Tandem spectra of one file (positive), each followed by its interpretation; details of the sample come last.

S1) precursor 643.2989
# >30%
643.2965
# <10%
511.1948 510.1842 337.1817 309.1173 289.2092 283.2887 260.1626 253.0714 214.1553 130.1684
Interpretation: Likely formula C33H50O7P2 ([M+Na]+, ion C33H50NaO7P2+). Another ion of the same compound would help confirm this. Estimated probability 0.71. Retention 7.1 min.

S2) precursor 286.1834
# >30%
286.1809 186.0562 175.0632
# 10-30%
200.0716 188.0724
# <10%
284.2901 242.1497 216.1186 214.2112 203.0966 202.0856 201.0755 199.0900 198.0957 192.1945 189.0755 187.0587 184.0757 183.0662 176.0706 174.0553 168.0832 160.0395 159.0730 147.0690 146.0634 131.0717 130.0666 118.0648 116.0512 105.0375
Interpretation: Likely calcium adduct ion: CaC15H29NNa+. Estimated probability 0.79. Retention 7.1 min.

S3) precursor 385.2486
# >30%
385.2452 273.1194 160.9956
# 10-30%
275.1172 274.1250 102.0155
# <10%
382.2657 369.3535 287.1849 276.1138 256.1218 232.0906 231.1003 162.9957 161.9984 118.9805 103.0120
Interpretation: Likely formula C19H36N4S2 ([M+H]+, ion C19H37N4S2+). Estimated probability 0.81. Retention 7.2 min.
Peaks: 385.2452: precursor; 273.1194: C11H21N4S2+ (loss of C8H16)
Candidates for C19H36N4S2 [M+H]+, with the chance of each: 4,6-bis(octylsulfanyl)-1,3,5-triazin-2-amine, CCCCCCCCSc1nc(N)nc(SCCCCCCCC)n1 0.23; 6-(dioctylamino)-1H-1,3,5-triazine-2,4-dithione, CCCCCCCCN(CCCCCCCC)c1nc(=S)[nH]c(=S)[nH]1 0.09; CCCCC(CC)CSc1nc(N)nc(SCC(CC)CCCC)n1 (in silico) 0.07; 6-[bis(2-ethylhexyl)amino]-1H-1,3,5-triazine-2,4-dithione, CCCCC(CC)CN(CC(CC)CCCC)c1nc(=S)[nH]c(=S)[nH]1 0.03; something else 0.58

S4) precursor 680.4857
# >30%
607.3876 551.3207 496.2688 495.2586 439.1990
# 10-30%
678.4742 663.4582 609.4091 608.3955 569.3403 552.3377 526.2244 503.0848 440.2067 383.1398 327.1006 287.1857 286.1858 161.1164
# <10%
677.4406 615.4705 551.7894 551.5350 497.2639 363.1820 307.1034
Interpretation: [M+NH4]+ of C42H63O4P, probably Tris(2,4-di-tert-butylphenyl)phosphate, CC(C)(C)c1ccc(OP(=O)(Oc2ccc(C(C)(C)C)cc2C(C)(C)C)Oc2ccc(C(C)(C)C)cc2C(C)(C)C)c(C(C)(C)C)c1. Estimated probability 0.81. Retention 7.4 min.
Peaks: 663.4582: C42H64O4P+ (loss of NH3); 609.4091: C38H58O4P+ (loss of C4H9N); 607.3876: C38H56O4P+ (loss of C4H11N); 439.1990: C26H32O4P+; 383.1398: C22H24O4P+
Candidates for C42H63O4P [M+NH4]+, with the chance of each: Tris(2,4-di-tert-butylphenyl)phosphate, CC(C)(C)c1ccc(OP(=O)(Oc2ccc(C(C)(C)C)cc2C(C)(C)C)Oc2ccc(C(C)(C)C)cc2C(C)(C)C)c(C(C)(C)C)c1 0.81; something else 0.19

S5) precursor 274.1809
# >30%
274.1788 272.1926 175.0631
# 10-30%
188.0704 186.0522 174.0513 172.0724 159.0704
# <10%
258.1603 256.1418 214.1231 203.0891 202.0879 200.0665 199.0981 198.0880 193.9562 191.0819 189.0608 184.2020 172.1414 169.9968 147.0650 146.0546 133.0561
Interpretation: Tentative composition C17H24NO2+. This scan alone may not settle the call. Retention 7.5 min.

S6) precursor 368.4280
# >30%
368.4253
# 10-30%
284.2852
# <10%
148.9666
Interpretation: Tentative composition C25H54N+. This scan alone may not settle the call. Retention 7.5 min.

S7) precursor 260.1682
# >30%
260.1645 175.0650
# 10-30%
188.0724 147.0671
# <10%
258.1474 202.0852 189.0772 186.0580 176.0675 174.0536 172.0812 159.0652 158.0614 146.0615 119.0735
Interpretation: Likely formula C16H21NO2 ([M+H]+, ion C16H22NO2+). Retention 7.6 min.

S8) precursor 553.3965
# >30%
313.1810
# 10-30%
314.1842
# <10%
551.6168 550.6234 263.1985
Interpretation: Likely formula C30H58O5S ([M+Na]+, ion C30H58NaO5S+). Estimated probability 0.71. Retention 7.7 min.
Candidates for C30H58O5S [M+Na]+, with the chance of each: Didodecyl 3,3'-sulphinylbispropionate, CCCCCCCCCCCCOC(=O)CC[S+]([O-])CCC(=O)OCCCCCCCCCCCC 0.37; something else 0.63

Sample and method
Source: Pseudomonas aeruginosa
Acquired on: microTOF LC
Strain: PA14
Extract: ethyl acetate/methanol
Genotype: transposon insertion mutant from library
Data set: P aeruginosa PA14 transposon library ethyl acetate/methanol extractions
